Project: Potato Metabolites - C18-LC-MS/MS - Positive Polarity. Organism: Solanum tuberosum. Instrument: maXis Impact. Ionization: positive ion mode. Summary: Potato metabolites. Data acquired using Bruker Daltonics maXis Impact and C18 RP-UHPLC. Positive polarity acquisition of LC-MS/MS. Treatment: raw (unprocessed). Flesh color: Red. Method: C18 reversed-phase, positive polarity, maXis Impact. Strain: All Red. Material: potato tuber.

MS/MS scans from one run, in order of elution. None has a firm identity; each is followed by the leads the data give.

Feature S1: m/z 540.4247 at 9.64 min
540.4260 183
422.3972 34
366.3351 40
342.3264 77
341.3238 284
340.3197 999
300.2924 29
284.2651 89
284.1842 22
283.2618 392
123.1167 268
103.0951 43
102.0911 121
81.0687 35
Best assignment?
C31H58NO6+; most likely C31H57NO6 as [M+H]+. No structure assigned. Estimated probability 0.80.
Assigned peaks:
102.0911 = C5H12NO+
123.1167 = C9H15+
283.2618 = C18H35O2+
340.3197 = C21H42NO2+
540.4260 = C31H58NO6+ (precursor)
Chance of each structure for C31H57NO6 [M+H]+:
CCCCCCCCCCCCCCCC(=O)OCCN1C(C)(C)CC(OC(=O)CCC(=O)O)CC1(C)C (in silico) (23%)
none of these (77%)

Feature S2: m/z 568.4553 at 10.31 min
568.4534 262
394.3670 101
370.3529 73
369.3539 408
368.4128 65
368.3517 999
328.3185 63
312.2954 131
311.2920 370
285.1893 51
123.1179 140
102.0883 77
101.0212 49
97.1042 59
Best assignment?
C33H62NO6+; most likely C33H61NO6 as [M+H]+. No structure assigned. A better scan would help confirm this. Estimated probability 0.81.
Assigned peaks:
123.1179 = C9H15+
311.2920 = C20H39O2+
328.3185 = C20H42NO2+
368.3517 = C23H46NO2+
394.3670 = C25H48NO2+
568.4534 = C33H62NO6+ (precursor)
Chance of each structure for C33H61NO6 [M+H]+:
CCCCCCCCCCCCCCCCCC(=O)OCCN1C(C)(C)CC(OC(=O)CCC(=O)O)CC1(C)C (in silico) (18%)
none of these (82%)

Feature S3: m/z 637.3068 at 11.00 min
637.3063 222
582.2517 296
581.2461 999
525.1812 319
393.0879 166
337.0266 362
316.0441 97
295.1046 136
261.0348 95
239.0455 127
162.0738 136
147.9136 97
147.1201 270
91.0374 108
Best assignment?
Neutral losses: C4H8 to 581.2461. No confident formula. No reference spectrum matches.

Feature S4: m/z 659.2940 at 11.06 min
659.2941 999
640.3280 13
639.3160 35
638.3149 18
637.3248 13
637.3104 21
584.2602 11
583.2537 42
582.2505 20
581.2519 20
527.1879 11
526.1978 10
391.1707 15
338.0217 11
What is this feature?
Neutral losses: C2H5NO2 to 584.2602. No confident formula. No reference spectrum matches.

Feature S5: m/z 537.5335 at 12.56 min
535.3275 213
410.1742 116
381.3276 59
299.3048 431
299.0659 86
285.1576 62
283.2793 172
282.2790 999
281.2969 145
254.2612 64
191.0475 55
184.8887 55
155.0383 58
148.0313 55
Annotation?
C34H69N2O2+; most likely C34H68N2O2 as [M+H]+. No structure assigned. Class: Fatty Acyls. Estimated probability 0.74.
Assigned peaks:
281.2969 = C18H37N2+
282.2790 = C18H36NO+
299.3048 = C18H39N2O+
Chance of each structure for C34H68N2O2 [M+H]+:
N-[2-(hexadecanoylamino)ethyl]hexadecanamide, CCCCCCCCCCCCCCCC(=O)NCCNC(=O)CCCCCCCCCCCCCCC (39%)
2-hexyl-N-[2-(2-hexyldecanoylamino)ethyl]decanamide, CCCCCCCCC(CCCCCC)C(=O)NCCNC(=O)C(CCCCCC)CCCCCCCC (4%)
none of these (57%)

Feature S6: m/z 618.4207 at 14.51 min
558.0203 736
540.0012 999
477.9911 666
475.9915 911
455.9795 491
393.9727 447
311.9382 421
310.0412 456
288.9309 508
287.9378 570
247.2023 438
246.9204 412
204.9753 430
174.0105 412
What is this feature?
Tentative composition C32H60NO10+. Much of the strong signal is not assigned to this ion.
